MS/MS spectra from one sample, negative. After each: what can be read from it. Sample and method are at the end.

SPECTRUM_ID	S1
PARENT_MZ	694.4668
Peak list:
199.170 (100) C12H23O2-
634.445 (97) C33H65NO8P- loss of C2H4O2
Result: Ion C35H69NO10P-, likely [M+HCOO]- of C34H68NO8P; structure open. Likely class: Glycerophospholipids. Estimated probability 0.96.

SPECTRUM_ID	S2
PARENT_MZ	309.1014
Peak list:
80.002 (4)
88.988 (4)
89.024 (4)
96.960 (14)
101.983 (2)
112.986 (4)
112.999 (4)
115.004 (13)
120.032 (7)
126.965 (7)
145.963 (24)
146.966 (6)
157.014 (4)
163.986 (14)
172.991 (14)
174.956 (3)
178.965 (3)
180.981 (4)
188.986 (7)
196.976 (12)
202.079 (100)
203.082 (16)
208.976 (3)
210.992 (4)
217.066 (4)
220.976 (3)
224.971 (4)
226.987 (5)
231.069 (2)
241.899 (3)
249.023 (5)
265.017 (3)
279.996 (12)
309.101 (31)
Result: Composition C12H21O7S-; not identified further. This scan alone may not settle the call. Some main peaks are unassigned, so the spectrum may be mixed.

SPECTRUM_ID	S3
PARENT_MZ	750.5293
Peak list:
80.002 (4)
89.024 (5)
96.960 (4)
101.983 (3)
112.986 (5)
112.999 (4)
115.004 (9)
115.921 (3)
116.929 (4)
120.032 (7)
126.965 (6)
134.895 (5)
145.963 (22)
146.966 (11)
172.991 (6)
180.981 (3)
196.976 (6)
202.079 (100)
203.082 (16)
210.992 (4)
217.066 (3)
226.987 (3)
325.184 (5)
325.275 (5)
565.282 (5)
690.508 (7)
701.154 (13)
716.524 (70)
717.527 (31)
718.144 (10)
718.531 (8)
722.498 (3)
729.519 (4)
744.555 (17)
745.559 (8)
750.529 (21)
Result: Composition C39H77NO10P-; not identified further. This scan alone may not settle the call.

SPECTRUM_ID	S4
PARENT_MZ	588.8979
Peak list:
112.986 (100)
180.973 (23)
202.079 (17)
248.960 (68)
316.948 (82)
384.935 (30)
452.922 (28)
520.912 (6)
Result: Reads as inorganic or metal-containing ion. Estimated probability 0.80.

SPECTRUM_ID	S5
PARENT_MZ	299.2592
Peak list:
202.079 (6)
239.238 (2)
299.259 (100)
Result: Composition C18H35O3-; not identified further.

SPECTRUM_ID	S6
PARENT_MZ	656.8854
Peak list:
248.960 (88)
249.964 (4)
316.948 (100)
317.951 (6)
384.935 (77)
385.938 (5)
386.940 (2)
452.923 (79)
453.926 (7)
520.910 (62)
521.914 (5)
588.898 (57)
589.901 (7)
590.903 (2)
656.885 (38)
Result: Reads as inorganic or metal-containing ion. Estimated probability 0.80.

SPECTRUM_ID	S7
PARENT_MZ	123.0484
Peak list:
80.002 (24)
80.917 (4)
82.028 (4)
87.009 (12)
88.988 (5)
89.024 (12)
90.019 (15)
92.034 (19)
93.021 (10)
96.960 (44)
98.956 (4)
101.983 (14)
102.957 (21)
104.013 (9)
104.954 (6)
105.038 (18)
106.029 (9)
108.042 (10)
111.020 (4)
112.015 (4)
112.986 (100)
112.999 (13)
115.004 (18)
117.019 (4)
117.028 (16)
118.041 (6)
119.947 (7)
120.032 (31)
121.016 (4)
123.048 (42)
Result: Mass differences fit H2O to 105.038.

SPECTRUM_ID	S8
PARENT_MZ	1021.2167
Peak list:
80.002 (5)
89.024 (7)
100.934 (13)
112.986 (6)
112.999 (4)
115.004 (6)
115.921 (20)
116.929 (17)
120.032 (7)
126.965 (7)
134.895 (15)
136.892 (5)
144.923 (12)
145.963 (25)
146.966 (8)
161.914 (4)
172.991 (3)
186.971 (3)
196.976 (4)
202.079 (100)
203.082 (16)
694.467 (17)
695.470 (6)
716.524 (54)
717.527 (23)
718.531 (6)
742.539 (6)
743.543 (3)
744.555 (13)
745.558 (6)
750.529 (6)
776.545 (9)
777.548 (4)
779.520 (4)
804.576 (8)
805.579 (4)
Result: Unassigned.

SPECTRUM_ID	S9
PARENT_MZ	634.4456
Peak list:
199.171 (100) C12H23O2-
227.202 (36) C14H27O2-
634.446 (34) precursor
Result: Ion C33H65NO8P-, likely [M-H]- of C33H66NO8P; structure open. Likely class: Glycerophospholipids. Estimated probability 0.99.
Structure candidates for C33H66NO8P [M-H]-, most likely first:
  CCCCCCCCCCCCCC(=O)OC(COC(=O)CCCCCCCCCCC)COP(=O)(O)OCCN(C)C (in silico) (0.06)
  CCCCCCCCCCCCCC(=O)OCC(COP(=O)(O)OCCN(C)C)OC(=O)CCCCCCCCCCC (in silico) (0.04)
  not listed (0.90)

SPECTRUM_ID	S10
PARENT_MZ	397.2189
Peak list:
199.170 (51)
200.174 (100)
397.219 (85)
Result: Composition C17H35NO7P-; not identified further. The selected precursor is its M+1 isotope peak.

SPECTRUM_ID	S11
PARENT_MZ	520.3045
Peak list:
59.014 (13) C2H3O2-
256.059 (5) C7H15NO7P-
281.249 (100) C18H33O2-
520.304 (83) precursor
Result: Ion C25H47NO8P-, likely [M-H]- of C25H48NO8P; structure open. Likely class: Glycerophospholipids. Estimated probability 0.99.

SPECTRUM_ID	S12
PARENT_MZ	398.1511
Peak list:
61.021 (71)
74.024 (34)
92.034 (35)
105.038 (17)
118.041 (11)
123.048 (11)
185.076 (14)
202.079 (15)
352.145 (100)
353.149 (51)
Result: Mass differences fit CH2O2 to 352.145.

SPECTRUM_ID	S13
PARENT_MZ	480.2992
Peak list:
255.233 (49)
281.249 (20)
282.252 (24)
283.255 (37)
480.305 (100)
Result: Ion formula probably C23H45NO7P-. The selected precursor is its M+2 isotope peak. Estimated probability 0.57.

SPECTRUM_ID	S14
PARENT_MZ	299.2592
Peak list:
59.014 (49) C2H3O2-
202.079 (10)
299.259 (100) precursor
Result: Ion formula probably C18H35O3-. This scan alone may not settle the call. Estimated probability 0.69.

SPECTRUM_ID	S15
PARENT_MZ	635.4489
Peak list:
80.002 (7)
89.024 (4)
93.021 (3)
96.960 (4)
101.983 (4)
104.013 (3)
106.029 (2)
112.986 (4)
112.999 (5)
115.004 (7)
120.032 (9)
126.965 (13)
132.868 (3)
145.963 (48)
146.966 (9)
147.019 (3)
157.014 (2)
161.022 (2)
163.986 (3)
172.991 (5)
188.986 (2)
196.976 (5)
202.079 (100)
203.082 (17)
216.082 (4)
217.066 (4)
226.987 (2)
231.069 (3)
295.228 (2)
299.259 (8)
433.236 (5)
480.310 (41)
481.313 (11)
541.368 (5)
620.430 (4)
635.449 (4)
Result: Probably PE 28:0, C33H66NO8P, as [M-H]-. The selected precursor is its M+1 isotope peak. Estimated probability 0.79.
